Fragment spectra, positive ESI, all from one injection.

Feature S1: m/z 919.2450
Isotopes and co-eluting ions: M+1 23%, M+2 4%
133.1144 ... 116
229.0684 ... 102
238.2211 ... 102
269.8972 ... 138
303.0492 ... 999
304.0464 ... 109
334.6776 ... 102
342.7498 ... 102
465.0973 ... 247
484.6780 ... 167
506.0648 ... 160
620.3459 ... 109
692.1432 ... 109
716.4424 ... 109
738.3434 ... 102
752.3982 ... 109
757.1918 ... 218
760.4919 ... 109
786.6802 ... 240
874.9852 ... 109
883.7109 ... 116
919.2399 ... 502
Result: Best ion formula, uncertain: C42H47O23+. Eluted at 4.1 min. Collision energy 10.

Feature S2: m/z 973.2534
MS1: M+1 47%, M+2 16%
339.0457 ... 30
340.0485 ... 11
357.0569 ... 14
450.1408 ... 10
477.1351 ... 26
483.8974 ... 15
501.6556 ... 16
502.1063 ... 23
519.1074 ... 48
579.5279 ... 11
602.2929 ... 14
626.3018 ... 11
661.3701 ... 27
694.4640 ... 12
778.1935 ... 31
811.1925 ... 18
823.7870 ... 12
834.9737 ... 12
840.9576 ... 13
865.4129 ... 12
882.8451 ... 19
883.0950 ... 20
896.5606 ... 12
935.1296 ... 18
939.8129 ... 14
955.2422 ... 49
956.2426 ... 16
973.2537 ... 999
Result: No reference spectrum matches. Formula: undetermined. Neutral losses: H2O to 955.2422. Eluted at 4.2 min. Collision energy 10.

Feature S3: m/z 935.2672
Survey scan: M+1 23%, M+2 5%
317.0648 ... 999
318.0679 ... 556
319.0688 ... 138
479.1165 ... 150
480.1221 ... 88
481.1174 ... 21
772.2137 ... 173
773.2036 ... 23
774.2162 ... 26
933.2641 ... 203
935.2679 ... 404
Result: Likely Petunidin-3-coumaroyl rutinoside-5-glucoside, COc1cc(-c2[o+]c3cc(O)cc(OC4OC(CO)C(O)C(O)C4O)c3cc2OC2OC(COC3OC(C)C(OC(=O)C=Cc4ccc(O)cc4)C(O)C3O)C(O)C(O)C2O)cc(O)c1O or a close isomer (C43H49O23, [M]+). The selected precursor is its M+2 isotope peak. Confidence 0.71. Eluted at 4.2 min. Collision energy 10.

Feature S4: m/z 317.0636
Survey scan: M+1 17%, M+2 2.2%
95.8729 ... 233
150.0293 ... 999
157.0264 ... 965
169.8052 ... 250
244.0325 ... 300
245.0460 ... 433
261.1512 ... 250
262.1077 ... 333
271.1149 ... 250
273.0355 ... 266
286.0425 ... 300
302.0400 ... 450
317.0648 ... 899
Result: The ion is C16H13O7+. This scan alone may not settle the call. Some main peaks are unassigned, so the spectrum may be mixed. Eluted at 4.2 min. Collision energy 10.

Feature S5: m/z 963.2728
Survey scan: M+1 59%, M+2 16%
65.0630 ... 23
69.8913 ... 23
327.6568 ... 23
331.0789 ... 999 (C17H15O7+)
332.0778 ... 29
332.0885 ... 95
332.0956 ... 56
333.0865 ... 115
488.8243 ... 49
493.1299 ... 151 (C23H25O12+)
495.1428 ... 61 (C30H23O7+)
507.1071 ... 50 (C30H19O8+)
509.0780 ... 37
523.4484 ... 29
568.4615 ... 23
568.7410 ... 96
672.0790 ... 23
790.9134 ... 52
801.2081 ... 27
802.2294 ... 75
814.9564 ... 84
901.3903 ... 37
917.1335 ... 24
923.5977 ... 55
933.3909 ... 26
934.1492 ... 29
960.7794 ... 38
963.2615 ... 266 (precursor)
Result: Best ion formula, uncertain: C44H51O24+. Confidence 0.57. Eluted at 4.1 min. Collision energy 10.

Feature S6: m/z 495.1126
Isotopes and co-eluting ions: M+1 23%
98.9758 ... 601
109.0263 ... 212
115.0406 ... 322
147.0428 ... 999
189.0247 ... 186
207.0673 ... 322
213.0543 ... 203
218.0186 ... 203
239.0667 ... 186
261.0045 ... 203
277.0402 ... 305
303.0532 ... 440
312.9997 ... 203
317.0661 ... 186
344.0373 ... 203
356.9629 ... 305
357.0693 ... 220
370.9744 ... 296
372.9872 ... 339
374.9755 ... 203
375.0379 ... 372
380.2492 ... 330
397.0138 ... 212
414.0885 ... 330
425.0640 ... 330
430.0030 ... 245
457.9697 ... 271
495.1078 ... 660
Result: Reads as multiply charged ion. This ion alone may not settle the call. Confidence 0.90. Eluted at 4.2 min. Collision energy 10.

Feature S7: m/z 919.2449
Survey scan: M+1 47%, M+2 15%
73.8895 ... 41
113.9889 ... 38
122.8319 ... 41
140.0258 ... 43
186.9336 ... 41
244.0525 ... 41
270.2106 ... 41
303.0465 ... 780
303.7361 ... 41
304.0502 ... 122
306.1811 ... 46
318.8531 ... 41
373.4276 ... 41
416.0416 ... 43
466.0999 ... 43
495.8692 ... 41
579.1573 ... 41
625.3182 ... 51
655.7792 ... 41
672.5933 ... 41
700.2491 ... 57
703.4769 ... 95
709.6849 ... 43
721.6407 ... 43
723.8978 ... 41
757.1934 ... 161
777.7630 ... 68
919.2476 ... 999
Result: Best ion formula, uncertain: C42H47O23+. Eluted at 4.0 min. Collision energy 10.

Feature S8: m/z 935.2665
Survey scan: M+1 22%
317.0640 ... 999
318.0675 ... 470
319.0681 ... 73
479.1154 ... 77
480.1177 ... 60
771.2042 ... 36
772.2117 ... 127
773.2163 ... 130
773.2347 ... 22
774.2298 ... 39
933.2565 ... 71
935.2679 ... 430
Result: Likely Petunidin-3-coumaroyl rutinoside-5-glucoside, COc1cc(-c2[o+]c3cc(O)cc(OC4OC(CO)C(O)C(O)C4O)c3cc2OC2OC(COC3OC(C)C(OC(=O)C=Cc4ccc(O)cc4)C(O)C3O)C(O)C(O)C2O)cc(O)c1O or a close isomer (C43H49O23, [M]+). Class: Flavonoids. The selected precursor is its M+2 isotope peak. Confidence 0.72. Eluted at 4.2 min. Collision energy 10.

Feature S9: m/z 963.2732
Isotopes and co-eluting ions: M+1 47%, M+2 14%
64.8871 ... 30
86.0910 ... 30
236.7414 ... 36
311.7575 ... 49
312.0025 ... 80
317.8623 ... 44
331.0793 ... 999 (C17H15O7+)
332.0842 ... 106
333.0804 ... 70 (C13H17O10+)
333.0881 ... 40
360.1903 ... 55
412.3185 ... 70
421.2855 ... 82 (C32H37+)
474.8133 ... 46
479.0996 ... 30
493.1312 ... 173 (C23H25O12+)
493.1790 ... 53 (C35H25O3+)
494.1279 ... 30
582.9250 ... 51
683.9265 ... 40
776.2859 ... 49
799.2115 ... 38
822.5543 ... 34
883.4755 ... 32
939.8685 ... 72
955.1684 ... 44
963.2599 ... 89
963.2787 ... 281 (precursor)
Result: Best ion formula, uncertain: C44H51O24+. Confidence 0.57. Eluted at 4.1 min. Collision energy 10.

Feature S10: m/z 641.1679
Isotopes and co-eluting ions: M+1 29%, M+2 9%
263.8728 ... 21
316.0557 ... 25
317.0646 ... 999 (C16H13O7+)
318.0691 ... 212
319.0710 ... 31
321.3634 ... 22
479.1155 ... 95 (C22H23O12+)
509.7014 ... 24
641.1693 ... 395 (precursor)
Result: Tentatively Isorhamnetin-3,7-di-O-glucoside, COc1cc(-c2oc3cc(OC4OC(CO)C(O)C(O)C4O)cc(O)c3c(=O)c2OC2OC(CO)C(O)C(O)C2O)ccc1O or a related isomer (C28H32O17, [M+H]+). This scan alone may not settle the call. Confidence 0.69. Eluted at 4.2 min. Collision energy 10.

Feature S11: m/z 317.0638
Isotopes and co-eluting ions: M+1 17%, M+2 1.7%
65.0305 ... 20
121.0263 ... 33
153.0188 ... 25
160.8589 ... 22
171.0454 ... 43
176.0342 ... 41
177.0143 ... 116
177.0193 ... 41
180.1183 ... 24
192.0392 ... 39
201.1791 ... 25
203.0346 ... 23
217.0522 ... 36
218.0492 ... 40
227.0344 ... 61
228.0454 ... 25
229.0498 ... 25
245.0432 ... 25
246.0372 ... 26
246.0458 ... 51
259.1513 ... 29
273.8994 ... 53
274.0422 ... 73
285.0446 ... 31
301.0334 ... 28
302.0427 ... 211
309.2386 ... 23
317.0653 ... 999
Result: The ion is C16H13O7+. May be an in-source fragment. Eluted at 4.2 min. Collision energy 10.

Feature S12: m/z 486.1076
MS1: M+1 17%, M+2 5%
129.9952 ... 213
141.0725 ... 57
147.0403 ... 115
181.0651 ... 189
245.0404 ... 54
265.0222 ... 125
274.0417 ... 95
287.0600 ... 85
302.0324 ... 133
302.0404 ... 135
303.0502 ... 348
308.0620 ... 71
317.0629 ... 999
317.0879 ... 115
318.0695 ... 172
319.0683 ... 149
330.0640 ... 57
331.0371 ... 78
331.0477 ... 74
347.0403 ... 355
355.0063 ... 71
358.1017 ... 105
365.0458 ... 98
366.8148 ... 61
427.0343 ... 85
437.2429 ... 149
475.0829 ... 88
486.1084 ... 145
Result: Reads as multiply charged ion. This ion alone may not settle the call. Confidence 0.90. Eluted at 4.2 min. Collision energy 10.

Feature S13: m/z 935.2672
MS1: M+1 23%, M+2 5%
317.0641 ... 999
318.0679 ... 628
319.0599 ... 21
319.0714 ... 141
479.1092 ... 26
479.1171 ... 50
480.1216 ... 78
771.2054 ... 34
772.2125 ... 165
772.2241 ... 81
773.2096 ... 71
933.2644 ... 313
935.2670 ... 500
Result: Likely Petunidin-3-coumaroyl rutinoside-5-glucoside, COc1cc(-c2[o+]c3cc(O)cc(OC4OC(CO)C(O)C(O)C4O)c3cc2OC2OC(COC3OC(C)C(OC(=O)C=Cc4ccc(O)cc4)C(O)C3O)C(O)C(O)C2O)cc(O)c1O or a close isomer (C43H49O23, [M]+). Class: Flavonoids. The selected precursor is its M+2 isotope peak. Confidence 0.72. Eluted at 4.2 min. Collision energy 10.

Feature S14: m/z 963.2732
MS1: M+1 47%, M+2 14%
131.0799 ... 55
263.0215 ... 79
275.8360 ... 42
298.0462 ... 60
318.0702 ... 63
321.9959 ... 39
331.0782 ... 999 (C17H15O7+)
332.0801 ... 50
338.9613 ... 63
355.0322 ... 50 (C7H15O16+)
369.8475 ... 58
455.0962 ... 39
493.1261 ... 183 (C30H21O7+)
496.9910 ... 39
497.9472 ... 39
532.8550 ... 47
534.0350 ... 42
554.1099 ... 39
561.0648 ... 39
741.4940 ... 42
801.2082 ... 41 (C34H41O22+)
867.6705 ... 50
933.2477 ... 512
933.2622 ... 665 (C43H49O23+ (loss of CH2O))
934.2657 ... 241
935.2620 ... 94
954.2469 ... 100
963.2780 ... 610 (precursor)
Result: Tentatively COc1cc(C=CC(=O)OC2C(C)OC(OCC3OC(Oc4cc5c(OC6OC(CO)C(O)C(O)C6O)cc(O)cc5[o+]c4-c4cc(O)c(O)c(OC)c4)C(O)C(O)C3O)C(O)C2O)ccc1O or a related isomer (C44H51O24, [M]+). This scan alone may not settle the call. Confidence 0.52. Eluted at 4.1 min. Collision energy 10.
Ranked candidates for C44H51O24 [M]+: COc1cc(C=CC(=O)OC2C(C)OC(OCC3OC(Oc4cc5c(OC6OC(CO)C(O)C(O)C6O)cc(O)cc5[o+]c4-c4cc(O)c(O)c(OC)c4)C(O)C(O)C3O)C(O)C2O)ccc1O 0.30 | COc1ccc(C=CC(=O)OC2C(C)OC(OCC3OC(Oc4cc5c(OC6OC(CO)C(O)C(O)C6O)cc(O)cc5[o+]c4-c4cc(O)c(O)c(OC)c4)C(O)C(O)C3O)C(O)C2O)cc1O 0.04 | COc1cc(C=CC(=O)OC2C(O)C(C)OC(OC3C(CO)OC(Oc4cc5c(OC6OC(CO)C(O)C(O)C6O)cc(O)cc5[o+]c4-c4cc(O)c(O)c(OC)c4)C(O)C3O)C2O)ccc1O 0.03 | other 0.63

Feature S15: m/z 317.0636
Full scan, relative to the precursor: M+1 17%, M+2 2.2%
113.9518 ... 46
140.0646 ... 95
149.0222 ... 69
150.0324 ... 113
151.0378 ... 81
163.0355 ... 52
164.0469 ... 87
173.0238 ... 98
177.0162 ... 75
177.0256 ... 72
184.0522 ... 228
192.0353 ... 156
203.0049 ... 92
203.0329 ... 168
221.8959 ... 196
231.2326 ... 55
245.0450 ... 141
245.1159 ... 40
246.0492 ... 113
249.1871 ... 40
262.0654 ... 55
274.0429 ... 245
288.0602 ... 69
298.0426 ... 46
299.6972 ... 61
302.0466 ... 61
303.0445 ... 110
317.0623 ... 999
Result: Best ion formula, uncertain: C16H13O7+. May be an in-source fragment. Eluted at 4.2 min. Collision energy 10.

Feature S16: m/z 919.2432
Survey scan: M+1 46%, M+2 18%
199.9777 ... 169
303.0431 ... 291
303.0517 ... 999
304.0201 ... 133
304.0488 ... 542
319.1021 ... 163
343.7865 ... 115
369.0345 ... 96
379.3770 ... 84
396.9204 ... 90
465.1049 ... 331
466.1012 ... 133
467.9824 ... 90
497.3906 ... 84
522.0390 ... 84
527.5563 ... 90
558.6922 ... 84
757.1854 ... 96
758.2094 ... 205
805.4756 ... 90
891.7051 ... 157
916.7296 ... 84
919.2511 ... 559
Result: Best ion formula, uncertain: C42H47O23+. Eluted at 4.1 min. Collision energy 10.

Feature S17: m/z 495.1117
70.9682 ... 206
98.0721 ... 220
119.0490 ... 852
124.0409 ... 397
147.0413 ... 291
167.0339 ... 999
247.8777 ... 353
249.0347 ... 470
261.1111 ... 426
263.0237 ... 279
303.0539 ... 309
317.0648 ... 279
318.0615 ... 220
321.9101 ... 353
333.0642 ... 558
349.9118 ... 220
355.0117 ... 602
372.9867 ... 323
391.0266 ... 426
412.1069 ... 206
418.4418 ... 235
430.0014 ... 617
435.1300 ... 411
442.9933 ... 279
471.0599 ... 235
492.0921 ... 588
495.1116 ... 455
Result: Reads as multiply charged ion. This ion alone may not settle the call. Confidence 0.90. The spectrum may be mixed. Eluted at 4.2 min. Collision energy 10.

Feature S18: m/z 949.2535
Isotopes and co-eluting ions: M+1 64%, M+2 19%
67.0007 ... 147
71.9536 ... 126
183.1002 ... 134 (C10H15O3+)
257.8442 ... 118
303.0481 ... 369 (C15H11O7+)
304.0577 ... 160 (C15H12O7+•)
317.0645 ... 999 (C16H13O7+)
319.0737 ... 134
479.1235 ... 227
482.7693 ... 134
490.5526 ... 126
500.5922 ... 126
594.1522 ... 118 (C27H30O15+•)
636.9074 ... 126
787.1837 ... 160 (C40H35O17+)
787.2082 ... 126
801.9593 ... 126
866.8246 ... 134
949.2492 ... 395 (precursor)
Result: Tentatively COc1cc(-c2[o+]c3cc(O)cc(OC4OC(CO)C(O)C(O)C4O)c3cc2OC2OC(COC3OC(C)C(OC(=O)C=Cc4ccc(O)c(O)c4)C(O)C3O)C(O)C(O)C2O)cc(O)c1O or a related isomer (C43H49O24, [M]+). Confidence 0.53. Eluted at 4.1 min. Collision energy 10.
Ranked candidates for C43H49O24 [M]+: COc1cc(-c2[o+]c3cc(O)cc(OC4OC(CO)C(O)C(O)C4O)c3cc2OC2OC(COC3OC(C)C(OC(=O)C=Cc4ccc(O)c(O)c4)C(O)C3O)C(O)C(O)C2O)cc(O)c1O 0.38 | COc1cc(-c2[o+]c3cc(O)cc(OC4OC(CO)C(O)C(O)C4O)c3cc2OC2OC(COC3OC(C)C(O)C(O)C3O)C(O)C(OC(=O)C=Cc3ccc(O)c(O)c3)C2O)cc(O)c1O 0.31 | other 0.31

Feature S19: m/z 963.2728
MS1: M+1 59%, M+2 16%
133.0463 ... 24
165.8755 ... 26
219.0333 ... 71 (C4H11O10+)
238.1970 ... 24
305.0626 ... 34
317.0636 ... 32
329.1474 ... 42
331.0796 ... 999 (C17H15O7+)
331.2321 ... 26
332.0851 ... 159
333.0898 ... 44
454.0960 ... 32
493.1060 ... 49 (C33H17O5+)
493.1227 ... 70
493.1350 ... 43
525.9064 ... 26
537.2075 ... 32
639.1614 ... 42 (C21H35O22+)
641.1332 ... 28
734.0268 ... 28
801.2181 ... 110 (C38H41O19+)
801.2444 ... 47 (C35H45O21+)
801.3076 ... 26
802.2181 ... 24
802.2340 ... 34
844.9747 ... 42
902.2498 ... 37
963.2711 ... 593 (precursor)
Result: Likely formula C44H51O24 ([M]+, ion C44H51O24+). Confidence 0.74. Eluted at 4.1 min. Collision energy 10.

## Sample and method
Acquired on: Waters SYNAPT G2-S
